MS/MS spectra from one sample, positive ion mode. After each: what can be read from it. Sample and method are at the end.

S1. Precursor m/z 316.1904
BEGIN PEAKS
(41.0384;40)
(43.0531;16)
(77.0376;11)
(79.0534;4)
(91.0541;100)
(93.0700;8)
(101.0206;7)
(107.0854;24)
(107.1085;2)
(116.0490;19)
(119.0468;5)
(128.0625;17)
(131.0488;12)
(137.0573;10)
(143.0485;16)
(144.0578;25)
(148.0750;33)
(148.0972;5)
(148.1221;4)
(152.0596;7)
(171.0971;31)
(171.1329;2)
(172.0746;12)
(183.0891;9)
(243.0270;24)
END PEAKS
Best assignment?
Likely formula C19H25NO3 ([M+H]+, ion C19H26NO3+). tR 331 s.
Annotated peaks: 41.0384: C3H5+; 77.0376: C6H5+; 79.0534: C6H7+; 91.0541: C7H7+; 93.0700: C7H9+; 107.0854: C8H11+; 116.0490: C8H6N+; 128.0625: C10H8+•; 131.0488: C9H7O+ (C10H19NO2 lost); 143.0485: C10H7O+ (C9H19NO2 lost); 148.0750: C9H10NO+ (C10H16O2 lost); 148.0972: C6H14NO3+ (C13H12 lost); 172.0746: C11H10NO+ (C8H16O2 lost)

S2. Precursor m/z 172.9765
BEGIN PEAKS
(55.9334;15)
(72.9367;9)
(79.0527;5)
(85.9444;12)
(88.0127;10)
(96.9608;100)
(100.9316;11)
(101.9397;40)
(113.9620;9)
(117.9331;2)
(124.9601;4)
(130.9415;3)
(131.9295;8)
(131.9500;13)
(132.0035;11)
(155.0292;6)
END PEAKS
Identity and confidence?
Reads as inorganic or metal-containing ion. tR 335 s.

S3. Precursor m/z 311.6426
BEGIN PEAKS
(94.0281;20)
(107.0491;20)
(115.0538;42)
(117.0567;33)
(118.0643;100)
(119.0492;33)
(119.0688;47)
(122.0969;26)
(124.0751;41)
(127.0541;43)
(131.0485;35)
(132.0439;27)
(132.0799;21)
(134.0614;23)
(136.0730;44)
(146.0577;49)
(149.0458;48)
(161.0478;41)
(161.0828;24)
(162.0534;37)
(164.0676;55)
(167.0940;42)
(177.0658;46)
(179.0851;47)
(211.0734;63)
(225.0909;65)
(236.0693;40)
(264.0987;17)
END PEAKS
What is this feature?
Low-mass fragments fit 107.0491 C7H7O+. tR 333 s.

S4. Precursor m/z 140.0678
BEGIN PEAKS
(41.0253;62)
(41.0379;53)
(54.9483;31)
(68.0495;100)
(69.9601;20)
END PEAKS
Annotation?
Best ion formula, uncertain: C5H11NNaO2+. This scan alone may not settle the call. tR 335 s.
Annotated peaks: 41.0379: C3H5+ (C2H6NNaO2 lost); 68.0495: C4H6N+ (CH5NaO2 lost)

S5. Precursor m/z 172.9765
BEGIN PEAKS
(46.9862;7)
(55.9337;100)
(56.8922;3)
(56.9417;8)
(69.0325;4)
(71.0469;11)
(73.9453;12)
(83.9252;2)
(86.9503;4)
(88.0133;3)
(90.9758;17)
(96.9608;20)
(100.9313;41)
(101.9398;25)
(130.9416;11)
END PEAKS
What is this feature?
Reads as inorganic or metal-containing ion. tR 334 s.

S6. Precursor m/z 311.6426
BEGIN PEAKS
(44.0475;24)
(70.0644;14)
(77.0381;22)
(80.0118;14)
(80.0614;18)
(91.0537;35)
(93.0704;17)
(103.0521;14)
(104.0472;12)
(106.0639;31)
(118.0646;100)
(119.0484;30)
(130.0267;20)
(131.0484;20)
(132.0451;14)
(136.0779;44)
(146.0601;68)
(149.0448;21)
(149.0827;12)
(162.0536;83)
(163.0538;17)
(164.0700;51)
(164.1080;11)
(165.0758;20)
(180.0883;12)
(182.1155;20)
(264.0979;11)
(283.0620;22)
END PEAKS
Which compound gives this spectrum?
Low-mass fragments fit 93.0704 C7H9+, 91.0537 C7H7+, 77.0381 C6H5+, 70.0644 C4H8N+. Possible markers: 91.0537 (benzyl or tropylium). tR 331 s.

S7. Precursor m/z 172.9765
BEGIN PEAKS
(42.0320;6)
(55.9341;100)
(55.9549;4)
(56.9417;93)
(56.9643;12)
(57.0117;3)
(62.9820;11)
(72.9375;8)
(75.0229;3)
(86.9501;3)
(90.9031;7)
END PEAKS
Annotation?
Reads as inorganic or metal-containing ion. tR 330 s.

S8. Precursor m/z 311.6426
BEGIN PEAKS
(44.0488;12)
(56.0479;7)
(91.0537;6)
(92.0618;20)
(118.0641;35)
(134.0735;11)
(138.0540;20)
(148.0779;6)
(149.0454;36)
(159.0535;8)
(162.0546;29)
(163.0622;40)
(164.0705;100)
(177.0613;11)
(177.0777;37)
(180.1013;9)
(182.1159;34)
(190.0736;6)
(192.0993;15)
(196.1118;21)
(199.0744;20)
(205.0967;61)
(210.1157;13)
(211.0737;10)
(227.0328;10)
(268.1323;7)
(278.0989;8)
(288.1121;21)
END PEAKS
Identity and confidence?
Low-mass fragments fit 91.0537 C7H7+, 44.0488 C2H6N+. tR 331 s.

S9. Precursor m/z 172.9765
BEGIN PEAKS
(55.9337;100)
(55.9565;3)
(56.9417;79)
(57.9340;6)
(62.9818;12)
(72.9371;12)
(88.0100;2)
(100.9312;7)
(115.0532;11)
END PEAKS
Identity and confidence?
Reads as inorganic or metal-containing ion. tR 334 s.

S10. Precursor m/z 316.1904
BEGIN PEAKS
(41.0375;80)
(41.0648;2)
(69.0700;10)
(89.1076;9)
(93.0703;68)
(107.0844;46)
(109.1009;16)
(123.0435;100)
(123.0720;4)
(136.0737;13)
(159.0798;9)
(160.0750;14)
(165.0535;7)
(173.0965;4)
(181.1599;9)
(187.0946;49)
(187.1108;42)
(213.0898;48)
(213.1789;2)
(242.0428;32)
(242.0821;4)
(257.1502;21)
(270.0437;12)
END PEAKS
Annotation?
Likely formula C19H25NO3 ([M+H]+, ion C19H26NO3+). tR 331 s.
Annotated peaks: 41.0375: C3H5+; 69.0700: C5H9+; 93.0703: C7H9+; 107.0844: C8H11+; 109.1009: C8H13+; 123.0435: C7H7O2+ (C12H19NO lost); 159.0798: C11H11O+ (C8H15NO2 lost); 160.0750: C10H10NO+ (C9H16O2 lost); 165.0535: C9H9O3+ (C10H17N lost); 187.1108: C13H15O+ (C6H11NO2 lost); 213.0898: C14H13O2+ (C5H13NO lost)

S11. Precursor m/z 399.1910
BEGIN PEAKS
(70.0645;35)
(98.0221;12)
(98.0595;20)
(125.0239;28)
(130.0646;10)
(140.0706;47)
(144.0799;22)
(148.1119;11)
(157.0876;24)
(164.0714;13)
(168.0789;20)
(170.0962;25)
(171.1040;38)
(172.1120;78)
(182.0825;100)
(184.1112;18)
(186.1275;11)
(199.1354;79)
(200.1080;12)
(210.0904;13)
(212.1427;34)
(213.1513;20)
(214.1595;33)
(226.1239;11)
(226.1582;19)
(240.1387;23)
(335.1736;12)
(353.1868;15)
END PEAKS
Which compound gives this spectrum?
Likely formula C22H26N2O5 ([M+H]+, ion C22H27N2O5+). tR 328 s.
Annotated peaks: 70.0645: C4H8N+; 98.0595: C5H8NO+; 125.0239: C6H5O3+; 130.0646: C9H8N+; 140.0706: C7H10NO2+; 144.0799: C10H10N+; 148.1119: C10H14N+; 157.0876: C11H11N+•; 170.0962: C12H12N+; 171.1040: C12H13N+•; 172.1120: C12H14N+; 182.0825: C12H10N2+•; 184.1112: C13H14N+; 186.1275: C13H16N+; 199.1354: C14H17N+•; 210.0904: C14H12NO+ (C8H15NO4 lost); 212.1427: C15H18N+ (C7H9NO5 lost); 213.1513: C15H19N+•; 214.1595: C15H20N+ (C7H7NO5 lost); 226.1582: C16H20N+ (C6H7NO5 lost); 240.1387: C16H18NO+ (C6H9NO4 lost); 335.1736: C21H23N2O2+ (CH2O2 + H2O lost)

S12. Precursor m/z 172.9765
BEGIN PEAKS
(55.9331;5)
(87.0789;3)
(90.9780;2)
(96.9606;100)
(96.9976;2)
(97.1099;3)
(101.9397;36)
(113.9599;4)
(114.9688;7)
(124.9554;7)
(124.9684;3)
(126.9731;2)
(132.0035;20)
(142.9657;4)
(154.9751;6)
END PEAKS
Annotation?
Reads as inorganic or metal-containing ion. tR 334 s.

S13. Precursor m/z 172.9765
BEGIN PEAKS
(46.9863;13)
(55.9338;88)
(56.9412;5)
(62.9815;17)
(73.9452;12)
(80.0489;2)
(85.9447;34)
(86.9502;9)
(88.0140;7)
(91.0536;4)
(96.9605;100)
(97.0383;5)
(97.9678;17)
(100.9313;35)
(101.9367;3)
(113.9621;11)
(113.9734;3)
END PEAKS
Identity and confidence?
Reads as inorganic or metal-containing ion. tR 330 s.

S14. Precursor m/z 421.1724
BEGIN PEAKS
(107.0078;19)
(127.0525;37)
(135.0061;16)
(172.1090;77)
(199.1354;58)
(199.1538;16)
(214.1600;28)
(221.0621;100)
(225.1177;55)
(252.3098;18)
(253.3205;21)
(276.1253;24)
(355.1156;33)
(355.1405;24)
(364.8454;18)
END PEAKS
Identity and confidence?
Best ion formula, uncertain: C22H26N2NaO5+. This ion alone may not settle the call. tR 326 s.
Annotated peaks: 172.1090: C10H15NNa+; 199.1354: C14H17N+•; 276.1253: C18H16N2O+•

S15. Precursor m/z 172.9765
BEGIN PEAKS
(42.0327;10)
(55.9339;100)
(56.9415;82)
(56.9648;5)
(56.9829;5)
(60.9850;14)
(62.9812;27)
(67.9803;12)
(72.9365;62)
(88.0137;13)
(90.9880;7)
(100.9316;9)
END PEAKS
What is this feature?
Reads as inorganic or metal-containing ion. tR 336 s.

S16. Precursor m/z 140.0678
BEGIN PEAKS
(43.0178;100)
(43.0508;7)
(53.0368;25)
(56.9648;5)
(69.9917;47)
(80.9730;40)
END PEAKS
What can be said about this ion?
Likely formula C5H11NO2 ([M+Na]+, ion C5H11NNaO2+). This scan alone may not settle the call. tR 329 s.
Ranked candidates for C5H11NO2 [M+Na]+: 0.22 VALINE, CC(C)C(N)C(=O)O; 0.03 Amyl nitrite, CC(C)CCON=O; 0.75 something else
Annotated peaks: 43.0178: C2H3O+ (C3H8NNaO lost)

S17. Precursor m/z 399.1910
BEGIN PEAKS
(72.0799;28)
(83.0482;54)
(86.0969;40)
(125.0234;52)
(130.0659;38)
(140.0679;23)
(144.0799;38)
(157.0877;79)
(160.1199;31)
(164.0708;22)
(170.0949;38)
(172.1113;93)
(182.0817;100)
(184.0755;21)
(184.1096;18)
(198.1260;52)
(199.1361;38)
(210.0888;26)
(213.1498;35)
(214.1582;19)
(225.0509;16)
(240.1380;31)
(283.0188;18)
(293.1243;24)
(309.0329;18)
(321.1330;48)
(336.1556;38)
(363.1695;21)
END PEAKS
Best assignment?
Best ion formula, uncertain: C22H27N2O5+. tR 332 s.
Annotated peaks: 72.0799: C4H10N+; 83.0482: C5H7O+; 86.0969: C5H12N+; 125.0234: C6H5O3+; 144.0799: C10H10N+; 157.0877: C11H11N+•; 164.0708: C9H10NO2+; 172.1113: C12H14N+; 182.0817: C9H12NO3+; 184.0755: C12H10NO+; 210.0888: C11H14O4+•; 213.1498: C15H19N+•; 214.1582: C15H20N+ (C7H7NO5 lost); 225.0509: C9H9N2O5+ (C13H18 lost); 240.1380: C16H18NO+ (C6H9NO4 lost); 293.1243: C15H19NO5+•; 363.1695: C22H23N2O3+ (2 H2O lost)

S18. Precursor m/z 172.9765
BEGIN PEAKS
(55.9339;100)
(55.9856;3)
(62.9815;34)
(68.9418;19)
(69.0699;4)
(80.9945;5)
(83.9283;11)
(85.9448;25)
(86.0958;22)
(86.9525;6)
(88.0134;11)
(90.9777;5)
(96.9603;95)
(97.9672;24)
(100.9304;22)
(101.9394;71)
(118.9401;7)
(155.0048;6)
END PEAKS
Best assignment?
Reads as inorganic or metal-containing ion. tR 336 s.

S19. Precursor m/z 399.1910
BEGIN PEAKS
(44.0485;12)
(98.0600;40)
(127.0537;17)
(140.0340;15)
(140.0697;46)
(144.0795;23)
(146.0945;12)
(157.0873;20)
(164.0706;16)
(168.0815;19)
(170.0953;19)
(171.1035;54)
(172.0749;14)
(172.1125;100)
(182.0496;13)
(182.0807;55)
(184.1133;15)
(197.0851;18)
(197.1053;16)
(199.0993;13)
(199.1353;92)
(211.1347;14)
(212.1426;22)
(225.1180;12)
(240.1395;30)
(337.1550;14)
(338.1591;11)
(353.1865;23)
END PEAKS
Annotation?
Likely formula C22H26N2O5 ([M+H]+, ion C22H27N2O5+). tR 330 s.
Annotated peaks: 44.0485: C2H6N+; 98.0600: C5H8NO+; 127.0537: C10H7+; 140.0340: C6H6NO3+; 140.0697: C7H10NO2+; 144.0795: C10H10N+; 157.0873: C11H11N+•; 164.0706: C9H10NO2+; 170.0953: C12H12N+; 171.1035: C12H13N+•; 172.0749: C11H10NO+; 172.1125: C12H14N+; 182.0807: C9H12NO3+; 199.0993: C13H13NO+•; 199.1353: C14H17N+•; 211.1347: C15H17N+•; 212.1426: C15H18N+ (C7H9NO5 lost); 337.1550: C20H21N2O3+ (C2H6O2 lost); 353.1865: C21H25N2O3+ (CH2O2 lost)

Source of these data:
Source: Aspergillus section Flavi
Instrument: Agilent Quadrupole Time-of-Flight LC/MS
Time: 7 days
Medium: Czapek yeast agar (CYA)
Extract: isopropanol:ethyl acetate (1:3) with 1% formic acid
Material: agar culture plugs
Title: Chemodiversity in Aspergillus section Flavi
